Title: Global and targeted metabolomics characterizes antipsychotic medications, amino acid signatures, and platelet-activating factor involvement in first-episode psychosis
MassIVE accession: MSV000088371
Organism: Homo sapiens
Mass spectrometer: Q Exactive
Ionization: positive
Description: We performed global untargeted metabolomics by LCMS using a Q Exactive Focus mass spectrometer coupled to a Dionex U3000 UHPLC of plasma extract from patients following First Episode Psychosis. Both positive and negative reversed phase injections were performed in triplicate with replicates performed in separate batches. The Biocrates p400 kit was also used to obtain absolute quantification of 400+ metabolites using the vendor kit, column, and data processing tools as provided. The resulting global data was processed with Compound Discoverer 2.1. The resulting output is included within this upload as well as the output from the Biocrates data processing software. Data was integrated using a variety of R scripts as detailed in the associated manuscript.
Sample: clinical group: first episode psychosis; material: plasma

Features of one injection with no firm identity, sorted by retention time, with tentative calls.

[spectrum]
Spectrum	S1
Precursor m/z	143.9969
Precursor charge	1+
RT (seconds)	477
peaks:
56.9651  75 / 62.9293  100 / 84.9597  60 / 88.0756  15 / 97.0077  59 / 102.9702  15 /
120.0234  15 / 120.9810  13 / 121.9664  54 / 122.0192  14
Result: Reads as inorganic or metal-containing ion.

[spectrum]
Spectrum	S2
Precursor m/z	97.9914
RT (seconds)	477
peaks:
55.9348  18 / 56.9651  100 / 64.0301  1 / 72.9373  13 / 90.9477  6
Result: Reads as inorganic or metal-containing ion.

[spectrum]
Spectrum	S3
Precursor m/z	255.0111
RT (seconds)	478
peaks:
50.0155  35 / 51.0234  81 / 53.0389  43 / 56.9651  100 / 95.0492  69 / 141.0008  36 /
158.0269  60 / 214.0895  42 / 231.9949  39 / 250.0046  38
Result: By mass alone: 53.0389 C4H5+, 51.0234 C4H3+. No formula scored well. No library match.

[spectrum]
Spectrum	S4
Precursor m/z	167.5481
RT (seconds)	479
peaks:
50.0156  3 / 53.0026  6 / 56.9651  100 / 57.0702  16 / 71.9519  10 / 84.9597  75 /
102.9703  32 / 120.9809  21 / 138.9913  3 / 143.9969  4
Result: Reads as inorganic or metal-containing ion.

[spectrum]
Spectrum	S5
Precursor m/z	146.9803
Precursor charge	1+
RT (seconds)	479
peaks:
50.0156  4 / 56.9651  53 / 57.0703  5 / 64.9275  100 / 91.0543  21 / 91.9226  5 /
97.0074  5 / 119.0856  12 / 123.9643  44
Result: Reads as inorganic or metal-containing ion.

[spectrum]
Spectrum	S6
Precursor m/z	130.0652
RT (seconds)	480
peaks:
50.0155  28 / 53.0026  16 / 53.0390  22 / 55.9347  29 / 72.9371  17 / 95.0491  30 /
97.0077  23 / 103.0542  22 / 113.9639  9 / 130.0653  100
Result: The ion is C9H8N+. Possibly formed in the source.

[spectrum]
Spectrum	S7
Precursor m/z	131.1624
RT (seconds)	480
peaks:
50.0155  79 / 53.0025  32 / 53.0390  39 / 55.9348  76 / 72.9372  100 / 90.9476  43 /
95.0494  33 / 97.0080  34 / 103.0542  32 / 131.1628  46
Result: Tentative composition C8H20N+. What was isolated is the M+1 isotope of that ion.

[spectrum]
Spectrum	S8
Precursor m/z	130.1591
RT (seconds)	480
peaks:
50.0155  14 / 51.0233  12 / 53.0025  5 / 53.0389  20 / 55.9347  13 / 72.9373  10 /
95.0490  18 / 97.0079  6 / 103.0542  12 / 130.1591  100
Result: The ion is C8H20N+. A better scan would help confirm this.
